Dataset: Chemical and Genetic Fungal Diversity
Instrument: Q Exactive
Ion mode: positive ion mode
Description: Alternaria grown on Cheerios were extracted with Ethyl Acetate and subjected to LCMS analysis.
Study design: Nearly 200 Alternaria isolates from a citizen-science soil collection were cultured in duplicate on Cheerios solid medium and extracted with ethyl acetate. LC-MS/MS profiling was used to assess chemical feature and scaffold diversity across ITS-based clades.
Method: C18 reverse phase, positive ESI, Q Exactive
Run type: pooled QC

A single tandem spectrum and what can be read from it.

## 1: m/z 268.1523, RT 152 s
81.070(5) [C6H9+]  95.085(6) [C7H11+]  133.065(18) [C9H9O+]  135.044(13) [C8H7O2+]  136.062(23)  137.060(13) [C8H9O2+]  154.048(14) [C5H9NNaO3+]  181.086(14) [C10H13O3+ loss of C2H10NNaO]  183.065(14)  185.054(5)  210.110(32) [C9H17NNaO3+ loss of C3H6O]  227.091(19)  250.106(5)  268.152(100) [C12H23NNaO4+ precursor]
-> C12H23NNaO4+; most likely C12H23NO4 as [M+Na]+. No structure assigned. Another ion of the same compound would help confirm this. Confidence 0.87.
